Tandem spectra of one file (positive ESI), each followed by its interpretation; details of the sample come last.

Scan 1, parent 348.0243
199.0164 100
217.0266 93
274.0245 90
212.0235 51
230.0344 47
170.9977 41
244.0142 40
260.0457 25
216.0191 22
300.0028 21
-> Neutral losses: C2H2O3 to 274.0245. RT = 2.5 min

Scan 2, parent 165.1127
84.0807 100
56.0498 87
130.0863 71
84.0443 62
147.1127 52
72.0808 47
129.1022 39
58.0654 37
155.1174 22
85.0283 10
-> Small ions: 84.0807 C5H10N+, 72.0808 C4H10N+, 58.0654 C3H8N+, 56.0498 C3H6N+. Often a marker: 84.0807 (lysine or pipecolate immonium); isomers are possible. RT = 2.5 min

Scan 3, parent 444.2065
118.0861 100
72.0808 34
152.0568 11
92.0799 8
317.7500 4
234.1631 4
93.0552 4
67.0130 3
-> Small ions: 118.0861 C5H12NO2+, 72.0808 C4H10N+. RT = 2.6 min

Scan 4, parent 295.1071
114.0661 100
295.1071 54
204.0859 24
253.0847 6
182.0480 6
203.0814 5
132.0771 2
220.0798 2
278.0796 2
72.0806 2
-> Tentative formulas, best first: C9H19N4O5S+, score 0.72. If right, neutral C9H18N4O5S, [M+H]+. If C9H19N4O5S+: fragment formulas: 253.0847 C8H17N2O5S+, 204.0859 C8H14NO5+, 182.0480 C5H12NO4S+, 114.0661 C4H8N3O+. RT = 2.6 min

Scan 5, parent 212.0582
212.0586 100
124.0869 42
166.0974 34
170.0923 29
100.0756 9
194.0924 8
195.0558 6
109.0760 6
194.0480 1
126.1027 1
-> Small ions: 124.0869 C6H10N3+, 109.0760 C6H9N2+, 100.0756 C5H10NO+. RT = 2.6 min

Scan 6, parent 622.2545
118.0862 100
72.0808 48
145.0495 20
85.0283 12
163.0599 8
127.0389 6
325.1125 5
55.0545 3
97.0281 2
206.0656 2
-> Tentative formulas, best first: C23H44NO18+, score 0.75; C36H36N3O7+, score 0.12. If C23H44NO18+: fragment formulas: 325.1125 C12H21O10+, 163.0599 C6H11O5+, 145.0495 C6H9O4+, 127.0389 C6H7O3+, 118.0862 C5H12NO2+, 85.0283 C4H5O2+, 72.0808 C4H10N+. RT = 2.7 min

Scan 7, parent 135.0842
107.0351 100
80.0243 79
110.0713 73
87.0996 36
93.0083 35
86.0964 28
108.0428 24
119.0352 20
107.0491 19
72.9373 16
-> Unknown. RT = 2.7 min

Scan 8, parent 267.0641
116.0705 100 C5H10NO2+
221.0589 55 C7H13N2O4S+ loss of CH2O2
70.0652 54 C4H8N+
267.0642 52 C8H15N2O6S+ (precursor)
124.0063 20 C2H6NO3S+
249.0539 16 C8H13N2O5S+ loss of H2O
249.0964 9
110.0713 5
221.1034 2
249.1354 2
-> Likely 1-(2-amino-3-sulfopropanoyl)pyrrolidine-2-carboxylic acid, NC(CS(=O)(=O)O)C(=O)N1CCCC1C(=O)O or a close isomer (C8H14N2O6S, [M+H]+). (p = 0.80). RT = 2.8 min.
Possible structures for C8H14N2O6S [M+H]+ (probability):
- 80% 1-(2-amino-3-sulfopropanoyl)pyrrolidine-2-carboxylic acid, NC(CS(=O)(=O)O)C(=O)N1CCCC1C(=O)O
- 20% none of these

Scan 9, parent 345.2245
345.2237 100 C14H29N6O4+ (precursor)
211.1550 11 C10H19N4O+
328.1978 11 C14H26N5O4+ loss of NH3
70.0651 9 C4H8N+
274.1877 9 C11H24N5O3+ loss of C3H5NO
157.1085 6 C6H13N4O+
147.1128 5 C6H15N2O2+
256.1771 5 C11H22N5O2+ loss of C3H7NO2
60.0560 5
169.1335 5 C9H17N2O+
-> Tentatively Arg-Val-Ala, CC(NC(=O)C(NC(=O)C(N)CCCN=C(N)N)C(C)C)C(=O)O or a related isomer (C14H28N6O4, [M+H]+). (p = 0.51). RT = 2.8 min.
Possible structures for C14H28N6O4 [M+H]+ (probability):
- 35% Arg-Val-Ala, CC(NC(=O)C(NC(=O)C(N)CCCN=C(N)N)C(C)C)C(=O)O
- 65% none of these

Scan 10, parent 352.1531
352.1536 100 C13H26N3O6S+ (precursor)
147.1128 95 C6H15N2O2+
130.0863 52 C6H12NO2+
206.0480 45 C7H12NO4S+
129.1022 35 C6H13N2O+
178.0533 29 C6H12NO3S+
84.0807 25 C5H10N+
98.0601 22 C5H8NO+
136.0428 12 C4H10NO2S+
56.0498 11 C3H6N+
-> Ion C13H26N3O6S+, likely [M+H]+ of C13H25N3O6S; structure open. (p = 0.82). RT = 2.8 min.
Possible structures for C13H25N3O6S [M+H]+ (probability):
- 44% CC(=O)NC(CCS(C)(=O)=O)C(=O)NC(CCCCN)C(=O)O
- 56% none of these

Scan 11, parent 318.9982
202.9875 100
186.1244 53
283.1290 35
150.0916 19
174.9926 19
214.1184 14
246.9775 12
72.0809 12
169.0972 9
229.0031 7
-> Small ions: 72.0809 C4H10N+. RT = 2.8 min

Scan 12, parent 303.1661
72.0808 100 C4H10N+
228.1337 40 C10H18N3O3+ loss of C2H5NO2
204.0979 29 C7H14N3O4+ loss of C5H9NO
117.1023 28 C5H13N2O+
186.0875 25 C7H12N3O3+
211.1079 23 C10H15N2O3+ loss of C2H8N2O2
187.0713 22 C7H11N2O4+
303.1652 5 C12H23N4O5+ (precursor)
204.0305 5
194.0819 5 C10H12NO3+
-> Likely Val-Gln-Gly, CC(C)C(N)C(=O)NC(CCC(N)=O)C(=O)NCC(=O)O or a close isomer (C12H22N4O5, [M+H]+). (p = 0.75). RT = 2.9 min.
Possible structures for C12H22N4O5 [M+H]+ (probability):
- 75% Val-Gln-Gly, CC(C)C(N)C(=O)NC(CCC(N)=O)C(=O)NCC(=O)O
- 25% none of these

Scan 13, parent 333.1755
106.0498 100 C3H8NO3+
183.1128 93 C9H15N2O2+
315.1660 65 C13H23N4O5+ loss of H2O
182.1288 65 C9H16N3O+
200.1393 54 C9H18N3O2+
210.1238 39 C10H16N3O2+
228.1341 28 C10H18N3O3+
72.0807 26 C4H10N+
211.1078 25 C10H15N2O3+
60.0446 11 C2H6NO+
-> Tentatively Gln-Val-Ser, CC(C)C(NC(=O)C(N)CCC(N)=O)C(=O)NC(CO)C(=O)O or a related isomer (C13H24N4O6, [M+H]+). Likely class: Polypeptides. (p = 0.54). RT = 2.9 min.
Possible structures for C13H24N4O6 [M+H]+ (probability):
- 54% Gln-Val-Ser, CC(C)C(NC(=O)C(N)CCC(N)=O)C(=O)NC(CO)C(=O)O
- 46% none of these

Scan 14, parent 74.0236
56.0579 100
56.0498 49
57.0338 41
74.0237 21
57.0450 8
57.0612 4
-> Ion formula C2H4NO2+; adduct and structure open. May be an in-source fragment. RT = 2.9 min

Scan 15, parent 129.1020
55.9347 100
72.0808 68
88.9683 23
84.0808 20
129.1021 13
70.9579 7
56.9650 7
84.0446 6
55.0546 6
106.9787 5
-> Ion C6H13N2O+, likely [M+H]+ of C6H12N2O; structure open. RT = 2.9 min

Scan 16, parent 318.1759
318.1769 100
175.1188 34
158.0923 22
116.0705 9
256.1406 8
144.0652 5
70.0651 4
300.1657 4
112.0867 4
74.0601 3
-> Neutral losses: H2O to 300.1657. Small ions: 158.0923 C6H12N3O2+, 116.0705 C5H10NO2+, 112.0867 C5H10N3+, 74.0601 C3H8NO+, 70.0651 C4H8N+. Tentative formulas, best first: C12H24N5O5+, score 0.46. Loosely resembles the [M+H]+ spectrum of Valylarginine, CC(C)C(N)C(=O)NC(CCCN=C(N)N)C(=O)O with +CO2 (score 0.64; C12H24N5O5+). RT = 3.0 min

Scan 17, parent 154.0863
137.0598 100 C8H9O2+ loss of NH3
154.0862 35 C8H12NO2+ (precursor)
95.0603 21
131.0188 21
136.0756 13 C8H10NO+ loss of H2O
135.9454 10
91.0542 8 C7H7+ loss of CH5NO2
136.0859 7
55.9347 7
149.0295 7
-> Ion C8H12NO2+, likely [M+H]+ of C8H11NO2; structure open. (p = 0.79). RT = 3.0 min.
Possible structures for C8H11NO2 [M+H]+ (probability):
- 24% Dopamine, NCCc1ccc(O)c(O)c1
- 76% none of these

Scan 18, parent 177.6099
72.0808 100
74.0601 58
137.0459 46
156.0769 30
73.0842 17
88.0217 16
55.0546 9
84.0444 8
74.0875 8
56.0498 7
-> No annotation. RT = 3.1 min

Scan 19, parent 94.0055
94.0054 100 C2H5ClNO+ (precursor)
75.9949 14 C2H3ClN+ loss of H2O
67.0292 7
61.0285 2
92.0793 1
53.0389 1
59.0369 1
83.0954 1
53.9675 1
-> Ion C2H5ClNO+, likely [M+H]+ of C2H4ClNO; structure open. A better scan would help confirm this. (p = 0.86). RT = 3.1 min.
Possible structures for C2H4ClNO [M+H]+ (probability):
- 39% Chloroacetamide, NC(=O)CCl
- 8% 2-hydroxyethanimidoyl chloride, N=C(Cl)CO
- 4% chloro ethanimidate, CC(=N)OCl
- 49% none of these

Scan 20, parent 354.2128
156.0768 100 C6H10N3O2+
354.2133 20 C16H28N5O4+ (precursor)
255.1449 13 C11H19N4O3+ loss of C5H9NO
110.0711 13 C5H8N3+
72.0809 11 C4H10N+
171.1493 10 C9H19N2O+
74.0601 3
199.1445 3
237.1331 2
265.0868 1
-> Tentatively CC(C)C(N)C(=O)NC(C(=O)NC(Cc1cnc[nH]1)C(=O)O)C(C)C or a related isomer (C16H27N5O4, [M+H]+). (p = 0.60). RT = 3.1 min.
Possible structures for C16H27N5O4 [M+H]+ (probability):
- 60% CC(C)C(N)C(=O)NC(C(=O)NC(Cc1cnc[nH]1)C(=O)O)C(C)C
- 40% none of these

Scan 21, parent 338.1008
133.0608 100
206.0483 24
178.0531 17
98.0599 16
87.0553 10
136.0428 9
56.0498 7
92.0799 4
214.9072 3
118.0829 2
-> Small ions: 98.0599 C5H8NO+, 87.0553 C3H7N2O+, 56.0498 C3H6N+. Tentative formulas, best first: C11H20N3O7S+, score 0.25; C14H17ClN5O3+, score 0.11. RT = 3.2 min

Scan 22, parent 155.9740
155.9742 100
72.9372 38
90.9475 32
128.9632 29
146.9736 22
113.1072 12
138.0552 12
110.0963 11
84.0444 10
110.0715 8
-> Neutral losses: HCN to 128.9632. RT = 3.2 min

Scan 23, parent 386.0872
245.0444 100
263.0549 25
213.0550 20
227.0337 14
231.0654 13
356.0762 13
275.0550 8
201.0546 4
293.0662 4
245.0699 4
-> Neutral losses: CH2O to 356.0762. Tentative formulas, best first: C19H16NO8+, score 0.84; C14H21NNaO8S+, score 0.11. If C19H16NO8+: main product ions: 356.0762 C18H14NO7+, 275.0550 C14H11O6+, 263.0549 C13H11O6+, 245.0444 C13H9O5+, 231.0654 C13H11O4+, 227.0337 C13H7O4+, 213.0550 C13H9O3+, 201.0546 C12H9O3+. RT = 3.3 min

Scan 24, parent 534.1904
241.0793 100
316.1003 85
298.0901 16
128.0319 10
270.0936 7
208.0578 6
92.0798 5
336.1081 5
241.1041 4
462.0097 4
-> Tentative formulas, best first: C19H33N3NaO13+, score 0.08. RT = 3.3 min

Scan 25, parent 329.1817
169.1335 100 C9H17N2O+
197.1284 65 C10H17N2O2+
70.0652 61 C4H8N+
329.1805 18 C14H25N4O5+ (precursor)
232.1285 13 C9H18N3O4+ loss of C5H7NO
133.0607 12 C4H9N2O3+
312.1545 6 C14H22N3O5+ loss of NH3
72.0809 4
150.0914 4
311.1231 4
-> Tentatively Pro-Val-Asn, CC(C)C(NC(=O)C1CCCN1)C(=O)NC(CC(N)=O)C(=O)O or a related isomer (C14H24N4O5, [M+H]+). (p = 0.57). RT = 3.3 min.
Possible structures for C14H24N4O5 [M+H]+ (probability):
- 57% Pro-Val-Asn, CC(C)C(NC(=O)C1CCCN1)C(=O)NC(CC(N)=O)C(=O)O
- 43% none of these

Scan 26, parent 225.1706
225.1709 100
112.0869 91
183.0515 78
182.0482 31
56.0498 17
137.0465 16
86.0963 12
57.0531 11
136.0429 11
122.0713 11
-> Ion formula C11H21N4O+; adduct and structure open. A better scan would help confirm this. RT = 3.3 min

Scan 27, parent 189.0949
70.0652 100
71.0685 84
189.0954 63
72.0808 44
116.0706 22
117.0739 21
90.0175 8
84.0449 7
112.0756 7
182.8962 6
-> Ion C8H14NO4+, likely [M+H]+ of C8H13NO4; structure open. The selected precursor is its M+1 isotope peak. (p = 0.87). RT = 3.4 min

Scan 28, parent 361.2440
361.2443 100 C16H33N4O5+ (precursor)
147.1127 90 C6H15N2O2+
187.1441 83 C9H19N2O2+
130.0863 27 C6H12NO2+
215.1388 19 C10H19N2O3+
129.1023 18 C6H13N2O+
84.0806 8 C5H10N+
260.1975 6 C12H26N3O3+
86.0960 6 C5H12N+
273.0395 5
-> Ion C16H33N4O5+, likely [M+H]+ of C16H32N4O5; structure open. (p = 0.98). RT = 3.5 min.
Possible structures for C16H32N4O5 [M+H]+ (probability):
- 18% threonylisoleucyllysine, CCC(C)C(NC(=O)C(N)C(C)O)C(=O)NC(CCCCN)C(=O)O
- 5% threonylleucyllysine, CC(C)CC(NC(=O)C(N)C(C)O)C(=O)NC(CCCCN)C(=O)O
- 77% none of these

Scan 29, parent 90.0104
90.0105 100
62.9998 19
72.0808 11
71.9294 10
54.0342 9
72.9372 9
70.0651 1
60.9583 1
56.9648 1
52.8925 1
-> [M+H]+ of C3H4ClN; best candidate, uncertain: 3-Chloropropionitrile, N#CCCCl. RT = 3.5 min

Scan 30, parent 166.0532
124.0428 100 C3H10NO2S+ loss of C2H2O
110.0238 28
166.0500 15
70.0653 12 C4H8N+ loss of CH4O3S
69.0700 11 C5H9+ loss of H3NO3S
120.0810 11
149.0460 8
98.0236 7 C4H4NO2+ loss of CH8OS
138.0549 7
138.1028 6
-> Tentative composition C5H12NO3S+. (p = 0.61). RT = 3.5 min

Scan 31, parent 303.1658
147.0764 100 C5H11N2O3+
130.0500 39 C5H8NO3+
129.1022 30 C6H13N2O+
157.0972 9 C7H13N2O2+
72.0808 6 C4H10N+
101.0711 5 C4H9N2O+
84.0443 3
141.0159 2
246.1429 2
245.9924 1
-> Tentatively Gly-Val-Gln, CC(C)C(NC(=O)CN)C(=O)NC(CCC(N)=O)C(=O)O or a related isomer (C12H22N4O5, [M+H]+). Likely class: Polypeptides. (p = 0.51). RT = 3.6 min.
Possible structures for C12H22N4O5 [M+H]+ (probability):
- 41% Gly-Val-Gln, CC(C)C(NC(=O)CN)C(=O)NC(CCC(N)=O)C(=O)O
- 59% none of these

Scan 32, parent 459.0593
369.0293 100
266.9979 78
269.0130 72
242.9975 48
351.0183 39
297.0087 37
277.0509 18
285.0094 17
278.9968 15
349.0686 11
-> Neutral losses: C6H12O6 to 278.9968. Tentative formulas, best first: C19H15N4O8S+, score 0.08. RT = 3.6 min

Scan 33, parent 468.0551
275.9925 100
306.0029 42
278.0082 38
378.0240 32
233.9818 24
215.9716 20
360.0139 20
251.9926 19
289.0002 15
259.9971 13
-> Neutral losses: C6H10O5 to 306.0029. Tentative formulas, best first: C14H18N3O13S+, score 0.22. RT = 3.6 min

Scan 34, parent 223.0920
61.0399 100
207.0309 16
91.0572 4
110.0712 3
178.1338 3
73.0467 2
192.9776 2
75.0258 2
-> Tentative composition C7H15N2O6+. The call may need more than this one scan. (p = 0.82). RT = 3.6 min.
Possible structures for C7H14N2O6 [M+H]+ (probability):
- 26% NC(=O)NC1OC(CO)C(O)C(O)C1O
- 6% N=C(N)OC1OC(CO)C(O)C(O)C1O (in silico)
- 68% none of these

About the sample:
Species: Homo sapiens
Method: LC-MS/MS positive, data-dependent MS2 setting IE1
Material: vaginal fluid
Study: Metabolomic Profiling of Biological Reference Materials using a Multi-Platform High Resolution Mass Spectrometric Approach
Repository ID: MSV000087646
